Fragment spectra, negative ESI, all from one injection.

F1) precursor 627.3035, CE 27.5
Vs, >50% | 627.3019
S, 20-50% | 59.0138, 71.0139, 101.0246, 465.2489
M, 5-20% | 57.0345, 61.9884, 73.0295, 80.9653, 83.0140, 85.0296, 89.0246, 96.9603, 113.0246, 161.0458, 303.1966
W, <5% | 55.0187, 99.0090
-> Best ion formula, uncertain: C31H47O13-.
Peak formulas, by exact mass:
  627.3019 precursor
  303.1966 C19H27O3-
  161.0458 C6H9O5-
  113.0246 C5H5O3-
  101.0246 C4H5O3-
  99.0090 C4H3O3-
  89.0246 C3H5O3-
  85.0296 C4H5O2-
  83.0140 C4H3O2-
  73.0295 C3H5O2-
  71.0139 C3H3O2-
  59.0138 C2H3O2-
  57.0345 C3H5O-
  55.0187 C3H3O-

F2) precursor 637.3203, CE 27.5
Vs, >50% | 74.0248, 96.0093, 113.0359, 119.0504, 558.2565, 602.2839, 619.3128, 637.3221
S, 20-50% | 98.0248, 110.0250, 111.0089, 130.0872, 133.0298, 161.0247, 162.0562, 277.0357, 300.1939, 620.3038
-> Best ion formula, uncertain: C29H45N6O10-.
Peak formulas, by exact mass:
  637.3221 precursor
  619.3128 C29H43N6O9- (loss of H2O)
  602.2839 C29H40N5O9- (loss of H2O + NH3)
  558.2565 C27H36N5O8- (loss of C2H9NO2)
  300.1939 C14H26N3O4-
  277.0357 C13H9O7-
  162.0562 C9H8NO2-
  161.0247 C9H5O3-
  133.0298 C8H5O2-
  130.0872 C6H12NO2-
  119.0504 C8H7O-
  113.0359 C4H5N2O2-
  111.0089 C5H3O3-
  110.0250 C5H4NO2-
  98.0248 C4H4NO2-
  96.0093 C4H2NO2-
  74.0248 C2H4NO2-

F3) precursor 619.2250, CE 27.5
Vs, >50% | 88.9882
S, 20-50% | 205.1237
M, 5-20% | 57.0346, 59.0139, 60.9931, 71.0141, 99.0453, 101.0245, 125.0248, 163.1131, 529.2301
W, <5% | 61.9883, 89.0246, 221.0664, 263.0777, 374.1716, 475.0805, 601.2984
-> Best ion formula, uncertain: C27H39O16-.
Peak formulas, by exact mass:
  529.2301 C25H37O12- (loss of C2H2O4)
  205.1237 C13H17O2-
  163.1131 C11H15O-
  125.0248 C6H5O3-
  101.0245 C4H5O3-
  99.0453 C5H7O2-
  88.9882 C2HO4-
  71.0141 C3H3O2-
  60.9931 CHO3-
  59.0139 C2H3O2-
  57.0346 C3H5O-

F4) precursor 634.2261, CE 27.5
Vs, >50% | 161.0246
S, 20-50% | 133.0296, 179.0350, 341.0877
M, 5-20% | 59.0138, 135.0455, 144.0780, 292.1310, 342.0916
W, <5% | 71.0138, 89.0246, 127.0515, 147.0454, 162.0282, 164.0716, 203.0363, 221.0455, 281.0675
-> Small ions: 144.0780 C5H10N3O2-, 59.0138 C2H3O2-.

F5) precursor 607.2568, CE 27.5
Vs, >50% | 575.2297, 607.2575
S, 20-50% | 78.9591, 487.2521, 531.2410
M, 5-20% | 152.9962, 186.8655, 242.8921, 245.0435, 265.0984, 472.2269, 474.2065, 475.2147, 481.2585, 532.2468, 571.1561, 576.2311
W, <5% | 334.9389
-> Unassigned.

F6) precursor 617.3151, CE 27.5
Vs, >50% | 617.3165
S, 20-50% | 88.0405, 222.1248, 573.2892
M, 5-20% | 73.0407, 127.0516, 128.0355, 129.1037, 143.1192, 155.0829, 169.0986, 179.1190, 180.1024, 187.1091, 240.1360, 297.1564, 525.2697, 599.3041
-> Small ions: 169.0986 C8H13N2O2-, 155.0829 C7H11N2O2-, 143.1192 C7H15N2O-, 129.1037 C6H13N2O-, 128.0355 C5H6NO3-, 127.0516 C5H7N2O2-, 88.0405 C3H6NO2-, 73.0407 C2H5N2O-. Tentative formulas, best first: C26H45N6O11-, score 0.43.

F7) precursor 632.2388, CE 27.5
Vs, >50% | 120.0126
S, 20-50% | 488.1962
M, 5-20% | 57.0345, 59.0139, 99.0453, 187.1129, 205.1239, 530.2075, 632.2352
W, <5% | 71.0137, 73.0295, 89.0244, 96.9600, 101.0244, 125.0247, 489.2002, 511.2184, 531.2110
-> Small ions: 99.0453 C5H7O2-, 59.0139 C2H3O2-, 57.0345 C3H5O-.

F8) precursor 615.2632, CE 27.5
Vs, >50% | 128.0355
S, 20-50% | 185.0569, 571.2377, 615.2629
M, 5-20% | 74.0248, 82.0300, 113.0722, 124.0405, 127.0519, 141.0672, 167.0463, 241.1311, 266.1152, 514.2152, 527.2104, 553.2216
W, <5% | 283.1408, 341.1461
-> Small ions: 141.0672 C6H9N2O2-, 128.0355 C5H6NO3-, 127.0519 C5H7N2O2-, 124.0405 C6H6NO2-, 113.0722 C5H9N2O-, 82.0300 C4H4NO-, 74.0248 C2H4NO2-. Tentative formulas, best first: C25H39N6O12-, score 0.13.

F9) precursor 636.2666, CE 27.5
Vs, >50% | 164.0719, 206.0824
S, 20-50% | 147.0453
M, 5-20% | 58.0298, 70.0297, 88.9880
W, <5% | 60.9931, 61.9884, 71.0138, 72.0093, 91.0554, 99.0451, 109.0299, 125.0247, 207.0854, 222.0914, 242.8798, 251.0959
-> Tentative formulas, best first: C31H42NO13-, score 0.84. If C31H42NO13-: assigned ions: 206.0824 C11H12NO3-, 164.0719 C9H10NO2-, 147.0453 C9H7O2-, 91.0554 C7H7-, 88.9880 C2HO4-, 70.0297 C3H4NO-, 58.0298 C2H4NO-.

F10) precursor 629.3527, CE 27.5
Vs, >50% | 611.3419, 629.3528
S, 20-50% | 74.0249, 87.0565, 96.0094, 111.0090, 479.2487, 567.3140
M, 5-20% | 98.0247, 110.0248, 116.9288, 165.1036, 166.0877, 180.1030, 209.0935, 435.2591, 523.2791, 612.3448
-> Neutral losses: H2O to 611.3419. Tentative formulas, best first: C28H49N6O10-, score 0.81. If right, neutral C28H50N6O10, [M-H]-. If C28H49N6O10-: peaks explained: 611.3419 C28H47N6O9-, 523.2791 C25H39N4O8-, 479.2487 C18H35N6O9-, 435.2591 C17H35N6O7-, 209.0935 C10H13N2O3-, 180.1030 C10H14NO2-, 166.0877 C9H12NO2-, 165.1036 C9H13N2O-, 111.0090 C5H3O3-, 110.0248 C5H4NO2-, 98.0247 C4H4NO2-, 96.0094 C4H2NO2-, 87.0565 C3H7N2O-, 74.0249 C2H4NO2-.

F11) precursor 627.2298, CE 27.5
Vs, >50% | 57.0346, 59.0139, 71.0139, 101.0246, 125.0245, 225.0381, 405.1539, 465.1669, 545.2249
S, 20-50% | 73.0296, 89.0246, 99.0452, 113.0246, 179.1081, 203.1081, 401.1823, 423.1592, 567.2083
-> Neutral losses: C2H4O2 to 567.2083. Small ions: 125.0245 C6H5O3-, 113.0246 C5H5O3-, 101.0246 C4H5O3-, 99.0452 C5H7O2-, 89.0246 C3H5O3-, 73.0296 C3H5O2-, 71.0139 C3H3O2-, 59.0139 C2H3O2-, 57.0346 C3H5O-. Often a marker: 113.0246 (hexuronic acid or hexose fragment), 89.0246 (lactate); isomers are possible.

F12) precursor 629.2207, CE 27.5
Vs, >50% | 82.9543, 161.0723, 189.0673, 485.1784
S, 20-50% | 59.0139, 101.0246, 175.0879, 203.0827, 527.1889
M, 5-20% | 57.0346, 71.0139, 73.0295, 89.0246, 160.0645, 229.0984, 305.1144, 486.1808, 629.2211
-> Neutral losses: C12H20O10 to 305.1144. Small ions: 101.0246 C4H5O3-, 89.0246 C3H5O3-, 73.0295 C3H5O2-, 71.0139 C3H3O2-, 59.0139 C2H3O2-, 57.0346 C3H5O-.

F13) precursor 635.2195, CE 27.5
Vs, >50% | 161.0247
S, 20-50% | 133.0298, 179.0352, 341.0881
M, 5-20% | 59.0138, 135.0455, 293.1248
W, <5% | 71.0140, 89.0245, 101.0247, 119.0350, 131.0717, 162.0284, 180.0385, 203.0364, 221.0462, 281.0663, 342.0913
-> Best ion formula, uncertain: C27H39O17-.
Peak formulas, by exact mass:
  341.0881 C15H17O9-
  293.1248 C12H21O8-
  179.0352 C9H7O4-
  161.0247 C9H5O3-
  135.0455 C8H7O2-
  133.0298 C8H5O2-
  59.0138 C2H3O2-

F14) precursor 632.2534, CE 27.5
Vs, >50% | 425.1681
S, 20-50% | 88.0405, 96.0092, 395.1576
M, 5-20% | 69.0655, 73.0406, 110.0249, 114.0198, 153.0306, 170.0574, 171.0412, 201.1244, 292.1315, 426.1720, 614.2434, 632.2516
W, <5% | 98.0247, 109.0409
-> Tentative formulas, best first: C34H39N3O7P-, score 0.52. If right, neutral C34H40N3O7P, [M-H]-. If C34H39N3O7P-: fragment formulas: 614.2434 C34H37N3O6P-, 292.1315 C14H18N3O4-, 201.1244 C9H17N2O3-, 171.0412 C6H7N2O4-, 170.0574 C6H8N3O3-, 153.0306 C6H5N2O3-, 114.0198 C4H4NO3-, 110.0249 C5H4NO2-, 109.0409 C5H5N2O-, 98.0247 C4H4NO2-, 96.0092 C4H2NO2-, 88.0405 C3H6NO2-, 73.0406 C2H5N2O-.

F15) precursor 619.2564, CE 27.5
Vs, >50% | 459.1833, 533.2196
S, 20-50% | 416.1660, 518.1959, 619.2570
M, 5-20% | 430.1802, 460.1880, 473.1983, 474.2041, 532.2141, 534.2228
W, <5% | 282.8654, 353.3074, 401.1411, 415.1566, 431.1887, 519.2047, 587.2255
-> Neutral losses: C6H10O4 to 473.1983. Tentative formulas, best first: C36H35N4O6-, score 0.16.

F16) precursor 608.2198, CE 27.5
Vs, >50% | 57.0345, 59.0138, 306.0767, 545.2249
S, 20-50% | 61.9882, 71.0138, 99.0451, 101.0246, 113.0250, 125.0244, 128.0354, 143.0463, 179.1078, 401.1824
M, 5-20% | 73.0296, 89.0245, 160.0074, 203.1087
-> The ion is C25H38NO16-.
Peak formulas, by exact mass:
  401.1824 C19H29O9-
  203.1087 C13H15O2-
  179.1078 C11H15O2-
  128.0354 C5H6NO3-
  125.0244 C6H5O3-
  113.0250 C5H5O3-
  101.0246 C4H5O3-
  99.0451 C5H7O2-
  89.0245 C3H5O3-
  73.0296 C3H5O2-
  71.0138 C3H3O2-
  59.0138 C2H3O2-
  57.0345 C3H5O-

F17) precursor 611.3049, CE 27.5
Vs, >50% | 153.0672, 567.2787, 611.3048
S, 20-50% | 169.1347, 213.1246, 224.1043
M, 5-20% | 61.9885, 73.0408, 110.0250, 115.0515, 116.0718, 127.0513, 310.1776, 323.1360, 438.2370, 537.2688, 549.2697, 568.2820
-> Tentative formulas, best first: C27H43N6O10-, score 0.54. If right, neutral C27H44N6O10, [M-H]-. If C27H43N6O10-: fragments: 567.2787 C25H39N6O9-, 549.2697 C25H37N6O8-, 537.2688 C24H37N6O8-, 438.2370 C20H32N5O6-, 310.1776 C15H24N3O4-, 224.1043 C10H14N3O3-, 213.1246 C10H17N2O3-, 169.1347 C9H17N2O-, 153.0672 C7H9N2O2-, 127.0513 C5H7N2O2-, 116.0718 C5H10NO2-, 115.0515 C4H7N2O2-, 110.0250 C5H4NO2-, 73.0408 C2H5N2O-.

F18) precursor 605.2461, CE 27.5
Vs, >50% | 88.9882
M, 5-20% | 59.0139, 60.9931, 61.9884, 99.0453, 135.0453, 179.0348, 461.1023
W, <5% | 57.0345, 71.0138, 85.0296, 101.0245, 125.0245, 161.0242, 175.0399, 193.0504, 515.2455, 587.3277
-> Small ions: 99.0453 C5H7O2-, 59.0139 C2H3O2-.

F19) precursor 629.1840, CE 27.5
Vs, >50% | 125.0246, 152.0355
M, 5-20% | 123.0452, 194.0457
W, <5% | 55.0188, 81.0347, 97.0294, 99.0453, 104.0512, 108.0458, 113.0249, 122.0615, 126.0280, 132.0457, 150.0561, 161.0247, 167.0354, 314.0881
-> Tentative formulas, best first: C26H33N2O16-, score 0.55. If right, neutral C26H34N2O16, [M-H]-. If C26H33N2O16-: peaks explained: 194.0457 C9H8NO4-, 167.0354 C8H7O4-, 152.0355 C7H6NO3-, 125.0246 C6H5O3-, 123.0452 C7H7O2-.

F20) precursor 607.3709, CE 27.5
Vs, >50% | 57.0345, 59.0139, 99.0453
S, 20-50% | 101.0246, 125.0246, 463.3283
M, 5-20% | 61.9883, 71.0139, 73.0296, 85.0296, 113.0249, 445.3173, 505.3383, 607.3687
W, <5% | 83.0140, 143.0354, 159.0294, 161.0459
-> Tentative formulas, best first: C30H55O12-, score 0.65; C31H51N4O8-, score 0.35. If C30H55O12-: fragments: 505.3383 C26H49O9-, 463.3283 C24H47O8-, 445.3173 C24H45O7-, 125.0246 C6H5O3-, 113.0249 C5H5O3-, 101.0246 C4H5O3-, 99.0453 C5H7O2-, 85.0296 C4H5O2-, 83.0140 C4H3O2-, 73.0296 C3H5O2-, 71.0139 C3H3O2-, 59.0139 C2H3O2-, 57.0345 C3H5O-.

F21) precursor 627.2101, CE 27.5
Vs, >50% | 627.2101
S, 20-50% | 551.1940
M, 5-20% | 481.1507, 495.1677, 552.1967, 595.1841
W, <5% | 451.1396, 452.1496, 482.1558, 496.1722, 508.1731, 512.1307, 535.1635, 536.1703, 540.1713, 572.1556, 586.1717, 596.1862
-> Neutral losses: CH4O to 595.1841, C5H8O4 to 495.1677.

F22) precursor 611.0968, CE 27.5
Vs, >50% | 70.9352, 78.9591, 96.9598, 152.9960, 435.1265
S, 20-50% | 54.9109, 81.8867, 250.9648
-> Best ion formula, uncertain: C30H28O8PS2-.
Peak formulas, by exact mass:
  435.1265 C29H23S2- (loss of CH5O8P)
  152.9960 C3H6O5P-
  96.9598 HO4S-
  78.9591 O3P-

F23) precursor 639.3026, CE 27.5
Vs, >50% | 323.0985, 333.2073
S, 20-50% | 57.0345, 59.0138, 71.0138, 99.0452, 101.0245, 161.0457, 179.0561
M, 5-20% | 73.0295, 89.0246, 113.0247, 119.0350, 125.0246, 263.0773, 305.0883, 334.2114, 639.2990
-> Best ion formula, uncertain: C32H47O13-.
Peak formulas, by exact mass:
  639.2990 precursor
  333.2073 C20H29O4-
  323.0985 C12H19O10-
  305.0883 C12H17O9-
  263.0773 C10H15O8-
  179.0561 C6H11O6-
  161.0457 C6H9O5-
  125.0246 C6H5O3-
  119.0350 C4H7O4-
  113.0247 C5H5O3-
  101.0245 C4H5O3-
  99.0452 C5H7O2-
  89.0246 C3H5O3-
  73.0295 C3H5O2-
  71.0138 C3H3O2-
  59.0138 C2H3O2-
  57.0345 C3H5O-

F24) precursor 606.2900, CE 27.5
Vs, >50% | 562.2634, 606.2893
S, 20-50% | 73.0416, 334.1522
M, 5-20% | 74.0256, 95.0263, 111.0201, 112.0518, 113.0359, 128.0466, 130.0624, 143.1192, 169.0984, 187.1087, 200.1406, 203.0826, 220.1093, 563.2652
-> Small ions: 169.0984 C8H13N2O2-, 143.1192 C7H15N2O-, 113.0359 C4H5N2O2-, 112.0518 C4H6N3O-, 111.0201 C4H3N2O2-. Tentative formulas, best first: C27H40N7O9-, score 0.18.

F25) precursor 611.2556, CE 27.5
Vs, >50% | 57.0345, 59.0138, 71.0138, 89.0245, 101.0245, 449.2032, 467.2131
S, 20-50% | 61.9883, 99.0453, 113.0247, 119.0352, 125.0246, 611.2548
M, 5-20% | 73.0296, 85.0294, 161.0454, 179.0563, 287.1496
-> Best ion formula, uncertain: C26H43O16-.
Peak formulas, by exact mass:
  611.2548 precursor
  467.2131 C20H35O12- (loss of C6H8O4)
  449.2032 C20H33O11- (loss of C6H10O5)
  179.0563 C6H11O6-
  161.0454 C6H9O5-
  125.0246 C6H5O3-
  119.0352 C4H7O4-
  113.0247 C5H5O3-
  101.0245 C4H5O3-
  99.0453 C5H7O2-
  89.0245 C3H5O3-
  85.0294 C4H5O2-
  73.0296 C3H5O2-
  71.0138 C3H3O2-
  59.0138 C2H3O2-
  57.0345 C3H5O-
